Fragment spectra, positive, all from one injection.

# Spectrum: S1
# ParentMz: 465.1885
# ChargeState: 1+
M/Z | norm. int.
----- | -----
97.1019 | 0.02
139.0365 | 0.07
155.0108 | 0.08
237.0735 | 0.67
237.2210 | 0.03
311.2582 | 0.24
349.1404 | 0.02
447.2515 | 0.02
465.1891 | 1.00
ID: Best ion formula, uncertain: C25H30NaO7+. (p = 0.59). tR 444 s.
Possible structures for C25H30O7 [M+Na]+ (probability): C=C1CC(OC(=O)C(=CCO)COC(=O)C(C)=CC)C2C(=C)C(=O)OC2C2C(C)=CCC12 (0.14); none of these (0.86)
Assigned peaks: m/z 139.0365 C5H8NaO3+; m/z 237.0735 C10H14NaO5+; m/z 465.1891 C25H30NaO7+ precursor

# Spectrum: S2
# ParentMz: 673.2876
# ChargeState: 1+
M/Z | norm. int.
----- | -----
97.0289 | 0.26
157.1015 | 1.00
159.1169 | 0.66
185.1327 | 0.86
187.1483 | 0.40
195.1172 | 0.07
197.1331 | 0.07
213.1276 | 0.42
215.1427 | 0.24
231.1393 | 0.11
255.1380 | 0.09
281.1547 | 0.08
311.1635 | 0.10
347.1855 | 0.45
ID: Low-mass fragments fit 159.1169 C12H15+, 157.1015 C12H13+, 97.0289 C5H5O2+. Formula: undetermined. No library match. tR 340 s.

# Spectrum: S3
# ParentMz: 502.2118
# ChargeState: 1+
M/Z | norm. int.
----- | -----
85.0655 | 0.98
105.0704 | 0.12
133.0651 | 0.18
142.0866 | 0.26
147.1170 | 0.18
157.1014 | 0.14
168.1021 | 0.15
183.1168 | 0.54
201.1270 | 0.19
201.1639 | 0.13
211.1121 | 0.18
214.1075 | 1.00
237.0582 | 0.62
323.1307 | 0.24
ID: Low-mass fragments fit 157.1014 C12H13+, 147.1170 C11H15+, 142.0866 C7H12NO2+, 105.0704 C8H9+, 85.0655 C5H9O+. Formula: undetermined. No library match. tR 348 s.

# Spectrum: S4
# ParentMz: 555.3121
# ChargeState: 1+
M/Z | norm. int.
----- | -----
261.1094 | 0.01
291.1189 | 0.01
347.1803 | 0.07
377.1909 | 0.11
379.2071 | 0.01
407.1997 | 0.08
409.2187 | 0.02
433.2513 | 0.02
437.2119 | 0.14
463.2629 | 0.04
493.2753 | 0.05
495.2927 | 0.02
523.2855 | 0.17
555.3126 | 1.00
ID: Mass differences fit CH4O to 523.2855, C2H4O2 to 495.2927. Formula: undetermined. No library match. tR 479 s.

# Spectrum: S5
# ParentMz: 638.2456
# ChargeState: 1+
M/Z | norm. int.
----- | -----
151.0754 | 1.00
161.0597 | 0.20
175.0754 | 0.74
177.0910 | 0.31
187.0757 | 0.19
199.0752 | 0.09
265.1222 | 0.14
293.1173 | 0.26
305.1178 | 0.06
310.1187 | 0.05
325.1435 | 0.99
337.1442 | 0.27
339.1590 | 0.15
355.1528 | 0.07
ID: Best ion formula, uncertain: C30H40NO14+. (p = 0.51). tR 324 s.
Assigned peaks: m/z 151.0754 C9H11O2+; m/z 161.0597 C10H9O2+; m/z 175.0754 C11H11O2+; m/z 177.0910 C11H13O2+; m/z 187.0757 C12H11O2+; m/z 199.0752 C13H11O2+; m/z 265.1222 C18H17O2+; m/z 293.1173 C19H17O3+; m/z 305.1178 C20H17O3+; m/z 325.1435 C20H21O4+; m/z 337.1442 C21H21O4+; m/z 339.1590 C21H23O4+

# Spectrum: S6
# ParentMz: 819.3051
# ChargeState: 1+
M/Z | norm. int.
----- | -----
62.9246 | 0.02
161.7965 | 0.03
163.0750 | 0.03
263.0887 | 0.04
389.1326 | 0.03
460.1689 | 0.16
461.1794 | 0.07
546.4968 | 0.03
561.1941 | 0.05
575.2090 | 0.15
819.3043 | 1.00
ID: Best ion formula, uncertain: C38H52NaO18+. (p = 0.80). tR 273 s.
Assigned peaks: m/z 163.0750 C10H11O2+; m/z 263.0887 C12H16NaO5+; m/z 389.1326 C31H17+; m/z 461.1794 C22H30NaO9+; m/z 561.1941 C26H34NaO12+; m/z 575.2090 C27H36NaO12+; m/z 819.3043 C38H52NaO18+ precursor

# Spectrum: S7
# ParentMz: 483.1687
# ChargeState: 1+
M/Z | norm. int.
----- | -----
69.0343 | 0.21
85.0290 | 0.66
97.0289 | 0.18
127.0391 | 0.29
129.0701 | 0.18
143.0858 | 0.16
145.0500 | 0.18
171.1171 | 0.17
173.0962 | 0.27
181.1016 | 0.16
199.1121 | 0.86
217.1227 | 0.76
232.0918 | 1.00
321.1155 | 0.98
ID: Mass differences fit C6H10O5 to 321.1155. Formula candidates: C23H31O9S+, score 0.71. If right, neutral C23H30O9S, [M+H]+. Under C23H31O9S+: fragments: 321.1155 C17H21O4S+, 217.1227 C14H17O2+, 199.1121 C14H15O+, 181.1016 C14H13+, 173.0962 C12H13O+, 171.1171 C13H15+, 145.0500 C6H9O4+, 143.0858 C11H11+, 129.0701 C10H9+, 127.0391 C6H7O3+, 97.0289 C5H5O2+, 85.0290 C4H5O2+, 69.0343 C4H5O+. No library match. tR 310 s.

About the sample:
Sample origin: Liatris spicata
Instrument: Orbitrap Fusion
Setting: botanical garden, adult live plants
Material: stem
Data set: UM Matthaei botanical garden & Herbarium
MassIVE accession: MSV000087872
